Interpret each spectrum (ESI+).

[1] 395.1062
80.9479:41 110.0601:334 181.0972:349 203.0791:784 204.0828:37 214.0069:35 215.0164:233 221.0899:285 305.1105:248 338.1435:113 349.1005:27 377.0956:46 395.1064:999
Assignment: Candidate ion formulas, none certain: C15H20N2NaO9+, score 0.19. Fragments with one fitting formula: 110.0601 C6H8NO+. RT 37 s.

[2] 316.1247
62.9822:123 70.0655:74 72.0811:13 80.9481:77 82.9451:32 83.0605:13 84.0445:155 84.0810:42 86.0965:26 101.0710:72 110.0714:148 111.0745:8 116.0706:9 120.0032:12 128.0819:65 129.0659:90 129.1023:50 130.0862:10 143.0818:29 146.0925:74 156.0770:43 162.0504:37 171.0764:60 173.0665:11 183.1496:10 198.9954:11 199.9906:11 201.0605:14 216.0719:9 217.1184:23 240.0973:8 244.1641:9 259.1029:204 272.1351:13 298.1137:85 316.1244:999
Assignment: Candidate ion formulas, none certain: C11H18N5O6+, score 0.71; C14H23ClN3OS+, score 0.11. If right, neutral C11H17N5O6, [M+H]+. If C11H18N5O6+: fragment formulas: 298.1137 C11H16N5O5+, 272.1351 C10H18N5O4+, 259.1029 C9H15N4O5+, 240.0973 C10H14N3O4+, 217.1184 C9H17N2O4+, 216.0719 C6H10N5O4+, 173.0665 C5H9N4O3+, 171.0764 C7H11N2O3+, 162.0504 C4H8N3O4+, 156.0770 C6H10N3O2+, 146.0925 C5H12N3O2+, 143.0818 C6H11N2O2+, 129.1023 C6H13N2O+, 129.0659 C5H9N2O2+, 128.0819 C5H10N3O+, 116.0706 C5H10NO2+, 110.0714 C5H8N3+, 101.0710 C4H9N2O+, 86.0965 C5H12N+, 84.0810 C5H10N+, 84.0445 C4H6NO+, 83.0605 C4H7N2+, 72.0811 C4H10N+, 70.0655 C4H8N+. Mass differences fit H2O to 298.1137. RT 38 s.

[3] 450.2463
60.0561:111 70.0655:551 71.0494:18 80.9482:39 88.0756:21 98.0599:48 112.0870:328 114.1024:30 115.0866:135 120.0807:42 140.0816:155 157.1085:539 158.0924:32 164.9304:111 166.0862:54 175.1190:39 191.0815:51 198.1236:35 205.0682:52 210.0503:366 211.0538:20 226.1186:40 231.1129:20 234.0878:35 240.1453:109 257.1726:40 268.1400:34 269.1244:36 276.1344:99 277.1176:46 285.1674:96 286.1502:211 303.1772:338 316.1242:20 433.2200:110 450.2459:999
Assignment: Likely Arg-Gln-Phe, NC(=O)CCC(NC(=O)C(N)CCCN=C(N)N)C(=O)NC(Cc1ccccc1)C(=O)O or a close isomer (C20H31N7O5, [M+H]+). Likely class: Polypeptides. (p = 0.71). RT 42 s.
Fragment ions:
  70.0655 C4H8N+
  98.0599 C5H8NO+
  112.0870 C5H10N3+
  114.1024 C5H12N3+
  115.0866 C5H11N2O+
  120.0807 C8H10N+
  140.0816 C6H10N3O+
  157.1085 C6H13N4O+
  158.0924 C6H12N3O2+
  166.0862 C9H12NO2+
  175.1190 C6H15N4O2+
  191.0815 C10H11N2O2+
  198.1236 C9H16N3O2+
  210.0503 C8H8N3O4+
  226.1186 C10H16N3O3+
  234.0878 C11H12N3O3+
  240.1453 C10H18N5O2+
  257.1726 C10H21N6O2+
  268.1400 C11H18N5O3+
  269.1244 C11H17N4O4+
  276.1344 C14H18N3O3+
  277.1176 C14H17N2O4+
  285.1674 C11H21N6O3+
  286.1502 C11H20N5O4+
  303.1772 C11H23N6O4+
  433.2200 C20H29N6O5+ loss of NH3
  450.2459 C20H32N7O5+ precursor
Possible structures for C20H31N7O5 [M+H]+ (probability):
  0.71 Arg-Gln-Phe, NC(=O)CCC(NC(=O)C(N)CCCN=C(N)N)C(=O)NC(Cc1ccccc1)C(=O)O
  0.29 none of these

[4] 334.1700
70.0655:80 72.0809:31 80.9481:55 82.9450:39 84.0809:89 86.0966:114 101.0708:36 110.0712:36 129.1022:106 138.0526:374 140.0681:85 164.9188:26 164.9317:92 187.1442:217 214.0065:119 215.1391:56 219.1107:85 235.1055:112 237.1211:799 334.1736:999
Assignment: Fragments with one fitting formula: 129.1022 C6H13N2O+, 86.0966 C5H12N+, 84.0809 C5H10N+, 70.0655 C4H8N+. RT 42 s.

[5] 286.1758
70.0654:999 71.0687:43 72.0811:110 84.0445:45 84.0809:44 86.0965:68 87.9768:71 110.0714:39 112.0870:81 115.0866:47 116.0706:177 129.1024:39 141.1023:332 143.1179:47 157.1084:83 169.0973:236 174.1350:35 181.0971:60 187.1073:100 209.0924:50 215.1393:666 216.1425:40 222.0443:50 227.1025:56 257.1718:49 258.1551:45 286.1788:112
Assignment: [M+H]+ of C13H23N3O4; a weak lead is Ala-Pro-Val, CC(N)C(=O)N1CCCC1C(=O)NC(C(=O)O)C(C)C or something close to it. (p = 0.62). RT 43 s.
Fragment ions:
  70.0654 C4H8N+
  72.0811 C4H10N+
  84.0445 C4H6NO+
  84.0809 C5H10N+
  86.0965 C5H12N+
  112.0870 C5H10N3+
  115.0866 C5H11N2O+
  116.0706 C5H10NO2+
  141.1023 C7H13N2O+
  143.1179 C7H15N2O+
  169.0973 C8H13N2O2+
  181.0971 C9H13N2O2+
  187.1073 C8H15N2O3+ loss of C5H9NO
  209.0924 C10H13N2O3+ loss of C3H11NO
  215.1393 C10H19N2O3+ loss of C3H5NO
  227.1025 C10H15N2O4+ loss of C3H9N
  286.1788 C13H24N3O4+ precursor
Possible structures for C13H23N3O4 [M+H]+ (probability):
  0.62 Ala-Pro-Val, CC(N)C(=O)N1CCCC1C(=O)NC(C(=O)O)C(C)C
  0.38 none of these

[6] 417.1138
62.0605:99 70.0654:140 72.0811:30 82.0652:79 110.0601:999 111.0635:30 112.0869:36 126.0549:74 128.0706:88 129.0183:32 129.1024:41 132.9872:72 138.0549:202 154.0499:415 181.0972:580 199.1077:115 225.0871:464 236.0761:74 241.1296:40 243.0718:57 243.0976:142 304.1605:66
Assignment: Candidate ion formulas, none certain: C16H21N2O11+, score 0.77. If right, neutral C16H20N2O11, [M+H]+. If C16H21N2O11+: peaks explained: 243.0976 C10H15N2O5+, 243.0718 C7H15O9+, 236.0761 C8H14NO7+, 225.0871 C10H13N2O4+, 199.1077 C9H15N2O3+, 181.0972 C9H13N2O2+, 154.0499 C7H8NO3+, 138.0549 C7H8NO2+, 132.9872 C2HN2O5+, 129.1024 C6H13N2O+, 128.0706 C6H10NO2+, 126.0549 C6H8NO2+, 110.0601 C6H8NO+, 82.0652 C5H8N+, 70.0654 C4H8N+, 62.0605 C2H8NO+. RT 43 s.

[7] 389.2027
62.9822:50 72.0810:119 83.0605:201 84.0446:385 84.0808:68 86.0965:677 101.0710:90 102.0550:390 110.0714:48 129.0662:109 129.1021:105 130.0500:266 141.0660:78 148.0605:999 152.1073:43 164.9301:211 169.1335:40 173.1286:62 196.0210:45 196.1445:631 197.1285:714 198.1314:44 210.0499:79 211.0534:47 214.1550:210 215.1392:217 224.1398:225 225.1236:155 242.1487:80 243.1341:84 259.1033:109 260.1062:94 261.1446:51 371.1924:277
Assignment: [M+H]+ of C16H28N4O7; a weak lead is Gln-Leu-Glu, CC(C)CC(NC(=O)C(N)CCC(N)=O)C(=O)NC(CCC(=O)O)C(=O)O or something close to it. (p = 0.52). RT 43 s.
Fragment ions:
  72.0810 C4H10N+
  83.0605 C4H7N2+
  84.0446 C4H6NO+
  84.0808 C5H10N+
  86.0965 C5H12N+
  101.0710 C4H9N2O+
  102.0550 C4H8NO2+
  110.0714 C5H8N3+
  129.0662 C5H9N2O2+
  129.1021 C6H13N2O+
  130.0500 C5H8NO3+
  141.0660 C6H9N2O2+
  148.0605 C5H10NO4+
  152.1073 C9H14NO+
  169.1335 C9H17N2O+
  173.1286 C8H17N2O2+
  196.0210 C3H6N3O7+
  196.1445 C10H18N3O+
  197.1285 C10H17N2O2+
  214.1550 C10H20N3O2+
  215.1392 C10H19N2O3+
  224.1398 C11H18N3O2+
  225.1236 C11H17N2O3+
  243.1341 C11H19N2O4+
  259.1033 C9H15N4O5+
  261.1446 C11H21N2O5+
  371.1924 C16H27N4O6+ loss of H2O
Possible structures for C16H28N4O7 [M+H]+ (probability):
  0.41 Gln-Leu-Glu, CC(C)CC(NC(=O)C(N)CCC(N)=O)C(=O)NC(CCC(=O)O)C(=O)O
  0.04 Gln-Ile-Glu, CCC(C)C(NC(=O)C(N)CCC(N)=O)C(=O)NC(CCC(=O)O)C(=O)O
  0.55 none of these

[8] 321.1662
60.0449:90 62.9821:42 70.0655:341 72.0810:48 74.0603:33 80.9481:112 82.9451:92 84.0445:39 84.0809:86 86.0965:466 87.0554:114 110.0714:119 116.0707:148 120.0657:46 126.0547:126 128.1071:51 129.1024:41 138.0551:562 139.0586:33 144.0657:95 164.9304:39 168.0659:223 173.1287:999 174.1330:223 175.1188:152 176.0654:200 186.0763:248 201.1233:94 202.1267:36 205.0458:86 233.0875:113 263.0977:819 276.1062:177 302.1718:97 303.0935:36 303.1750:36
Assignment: Fragments with one fitting formula: 173.1287 C8H17N2O2+, 144.0657 C6H10NO3+, 128.1071 C7H14NO+, 116.0707 C5H10NO2+, 110.0714 C5H8N3+, 87.0554 C3H7N2O+, 86.0965 C5H12N+, 84.0809 C5H10N+, 70.0655 C4H8N+, 60.0449 C2H6NO+. Possible markers: 86.0965 (leucine or isoleucine immonium), 70.0655 (proline immonium). RT 46 s.

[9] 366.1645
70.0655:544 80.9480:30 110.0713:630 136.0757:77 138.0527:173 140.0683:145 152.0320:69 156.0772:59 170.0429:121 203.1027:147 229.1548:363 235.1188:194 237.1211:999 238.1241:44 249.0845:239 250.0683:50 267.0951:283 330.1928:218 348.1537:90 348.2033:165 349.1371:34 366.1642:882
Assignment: Candidate ion formulas, none certain: C15H25N3NaO6+, score 0.11. Mass differences fit C5H7NO3 to 237.1211. Fragments with one fitting formula: 136.0757 C8H10NO+, 110.0713 C5H8N3+, 70.0655 C4H8N+. Possible markers: 110.0713 (histidine immonium), 70.0655 (proline immonium). RT 46 s.

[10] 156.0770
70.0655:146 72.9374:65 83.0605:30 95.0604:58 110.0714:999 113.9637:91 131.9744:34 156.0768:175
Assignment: Likely histidine, NC(Cc1c[nH]cn1)C(=O)O (C6H9N3O2, [M+H]+). Likely class: Carboxylic acids and derivatives. (p = 0.90). RT 46 s.
Fragment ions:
  70.0655 C4H8N+ loss of C2H2N2O2
  95.0604 C5H7N2+ loss of CH3NO2
  110.0714 C5H8N3+ histidine immonium
  156.0768 C6H10N3O2+ precursor
Possible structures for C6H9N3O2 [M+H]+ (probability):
  0.90 histidine, NC(Cc1c[nH]cn1)C(=O)O
  0.10 none of these

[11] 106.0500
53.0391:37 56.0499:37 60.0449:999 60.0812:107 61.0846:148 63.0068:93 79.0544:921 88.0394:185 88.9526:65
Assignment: [M+H]+ of C3H7NO3; a weak lead is SERINE, NC(CO)C(=O)O or something close to it. Likely class: Carboxylic acids and derivatives. (p = 0.62). RT 50 s.
Fragment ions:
  60.0449 C2H6NO+ loss of CH2O2
  63.0068 CH3O3+ loss of C2H5N
  88.0394 C3H6NO2+ loss of H2O
Possible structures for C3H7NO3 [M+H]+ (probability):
  0.41 SERINE, NC(CO)C(=O)O
  0.59 none of these

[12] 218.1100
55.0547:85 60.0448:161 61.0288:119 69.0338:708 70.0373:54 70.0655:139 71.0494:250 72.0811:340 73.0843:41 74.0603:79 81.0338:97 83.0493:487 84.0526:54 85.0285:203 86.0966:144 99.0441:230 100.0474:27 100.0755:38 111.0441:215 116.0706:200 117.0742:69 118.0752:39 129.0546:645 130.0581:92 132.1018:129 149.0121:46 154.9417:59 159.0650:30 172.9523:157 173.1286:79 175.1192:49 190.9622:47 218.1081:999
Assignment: Fragments with one fitting formula: 173.1286 C8H17N2O2+, 74.0603 C3H8NO+, 61.0288 C2H5O2+, 60.0448 C2H6NO+. RT 57 s.

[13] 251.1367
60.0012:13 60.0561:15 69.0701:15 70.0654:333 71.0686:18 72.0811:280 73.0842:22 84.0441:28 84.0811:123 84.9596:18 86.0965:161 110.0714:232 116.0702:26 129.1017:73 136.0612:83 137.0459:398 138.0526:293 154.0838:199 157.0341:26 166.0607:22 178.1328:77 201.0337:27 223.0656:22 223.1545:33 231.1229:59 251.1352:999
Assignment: Fragments with one fitting formula: 116.0702 C5H10NO2+, 86.0965 C5H12N+, 84.0811 C5H10N+, 84.0441 C4H6NO+, 72.0811 C4H10N+, 70.0654 C4H8N+. Possible markers: 86.0965 (leucine or isoleucine immonium), 84.0811 (lysine or pipecolate immonium), 70.0654 (proline immonium). RT 58 s.

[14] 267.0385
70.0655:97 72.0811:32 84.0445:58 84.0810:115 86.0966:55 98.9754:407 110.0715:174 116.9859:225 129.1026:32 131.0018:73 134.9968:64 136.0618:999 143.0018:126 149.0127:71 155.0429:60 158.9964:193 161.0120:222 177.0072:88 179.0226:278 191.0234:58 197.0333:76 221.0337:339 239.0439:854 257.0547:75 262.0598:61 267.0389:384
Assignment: Reads as metal adduct ion. (p = 0.69). RT 60 s.

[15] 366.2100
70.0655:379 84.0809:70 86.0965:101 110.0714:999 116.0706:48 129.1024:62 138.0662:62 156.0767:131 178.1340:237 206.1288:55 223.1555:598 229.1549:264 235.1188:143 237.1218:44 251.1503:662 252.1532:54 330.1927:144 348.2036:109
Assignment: Fragments with one fitting formula: 156.0767 C6H10N3O2+, 138.0662 C6H8N3O+, 129.1024 C6H13N2O+, 110.0714 C5H8N3+, 86.0965 C5H12N+, 84.0809 C5H10N+, 70.0655 C4H8N+. Possible markers: 110.0714 (histidine immonium), 70.0655 (proline immonium). RT 63 s.

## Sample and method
Source given for the study: food fermentation metagenome
MS platform: Q Exactive
Preparation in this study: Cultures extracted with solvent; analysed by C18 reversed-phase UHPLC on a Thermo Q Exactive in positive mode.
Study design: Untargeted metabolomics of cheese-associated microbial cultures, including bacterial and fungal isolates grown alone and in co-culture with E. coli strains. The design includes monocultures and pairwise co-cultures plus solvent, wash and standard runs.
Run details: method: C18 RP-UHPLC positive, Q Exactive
Data set: cheese cultures - Jan 2018
Accession: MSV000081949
